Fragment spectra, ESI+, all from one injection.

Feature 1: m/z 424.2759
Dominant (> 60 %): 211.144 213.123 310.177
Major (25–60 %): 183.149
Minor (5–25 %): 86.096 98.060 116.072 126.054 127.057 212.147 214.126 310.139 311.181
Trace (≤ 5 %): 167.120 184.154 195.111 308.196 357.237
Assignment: Fragments with one fitting formula: 116.072 C5H10NO2+, 86.096 C5H12N+. No confident formula. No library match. Eluted at 1.9 min.

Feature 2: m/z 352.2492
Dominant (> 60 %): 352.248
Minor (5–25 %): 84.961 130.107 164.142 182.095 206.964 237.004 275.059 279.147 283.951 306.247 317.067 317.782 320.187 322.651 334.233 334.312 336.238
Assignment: Tentative composition C20H34NO4+. Eluted at 5.6 min.

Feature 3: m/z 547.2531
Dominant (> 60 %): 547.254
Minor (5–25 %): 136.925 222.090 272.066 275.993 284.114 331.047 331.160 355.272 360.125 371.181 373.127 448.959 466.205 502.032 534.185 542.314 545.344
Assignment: Tentative composition C28H36N4NaO6+. This ion alone may not settle the call. Confidence 0.87. Eluted at 4.0 min.
Annotated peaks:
- 547.254 = C28H36N4NaO6+ (precursor)
- 373.127 = C19H18N4NaO3+
- 371.181 = C20H28NaO5+
- 360.125 = C22H18NO4+
- 222.090 = C13H13NNaO+

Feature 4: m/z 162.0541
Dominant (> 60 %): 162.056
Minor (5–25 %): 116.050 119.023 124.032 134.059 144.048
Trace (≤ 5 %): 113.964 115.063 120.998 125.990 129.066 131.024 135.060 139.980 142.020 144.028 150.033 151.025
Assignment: The ion is C9H8NO2+. A better scan would help confirm this. Eluted at 1.5 min.

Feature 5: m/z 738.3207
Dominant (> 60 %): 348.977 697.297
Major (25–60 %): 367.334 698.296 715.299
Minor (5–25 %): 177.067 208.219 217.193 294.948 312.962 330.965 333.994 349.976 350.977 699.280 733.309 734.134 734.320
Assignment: No confident formula. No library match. Eluted at 4.7 min.

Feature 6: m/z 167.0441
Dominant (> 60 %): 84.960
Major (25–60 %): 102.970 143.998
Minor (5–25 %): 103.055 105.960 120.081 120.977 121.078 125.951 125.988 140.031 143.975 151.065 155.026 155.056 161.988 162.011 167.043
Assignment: Tentative composition C7H7N2O3+. A better scan would help confirm this. Some main peaks are unassigned, so the spectrum may be mixed. Eluted at 0.8 min.

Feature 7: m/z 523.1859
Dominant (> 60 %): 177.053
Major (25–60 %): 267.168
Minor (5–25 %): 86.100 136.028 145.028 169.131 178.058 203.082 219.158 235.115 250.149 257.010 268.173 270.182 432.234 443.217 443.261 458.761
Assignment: Tentative composition C25H31O12+. A better scan would help confirm this. Eluted at 2.9 min.

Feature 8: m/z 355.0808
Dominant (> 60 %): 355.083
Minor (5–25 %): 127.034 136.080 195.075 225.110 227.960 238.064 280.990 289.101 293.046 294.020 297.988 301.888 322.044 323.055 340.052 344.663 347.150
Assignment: Tentative composition C19H15O7+. Eluted at 3.6 min.

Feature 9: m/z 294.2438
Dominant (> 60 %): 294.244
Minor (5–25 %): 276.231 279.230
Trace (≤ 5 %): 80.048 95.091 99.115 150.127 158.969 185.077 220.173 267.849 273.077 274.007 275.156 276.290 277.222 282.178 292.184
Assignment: C18H32NO2+; most likely C18H31NO2 as [M+H]+. No structure assigned. Eluted at 6.2 min.

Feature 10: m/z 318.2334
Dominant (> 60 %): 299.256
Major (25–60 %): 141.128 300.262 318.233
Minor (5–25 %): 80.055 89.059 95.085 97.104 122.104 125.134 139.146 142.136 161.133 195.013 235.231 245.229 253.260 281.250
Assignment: Fragments with one fitting formula: 141.128 C9H17O+, 89.059 C4H9O2+. No confident formula. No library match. Eluted at 6.5 min.

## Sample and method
Organism or sample type: Homo sapiens
Instrument: impact
Study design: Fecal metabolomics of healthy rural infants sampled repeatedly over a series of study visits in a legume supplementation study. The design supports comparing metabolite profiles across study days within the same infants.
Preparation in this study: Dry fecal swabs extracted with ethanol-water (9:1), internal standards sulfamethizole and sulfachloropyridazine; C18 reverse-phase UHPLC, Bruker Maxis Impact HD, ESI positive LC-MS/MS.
Run details: method: C18 reverse phase, ESI positive, Maxis Impact HD; clinical group: healthy; material: feces; extract: ethanol-water (9:1); time: day 18
Data set: Malawi Legume Study
Keywords: Stool, metabolomics
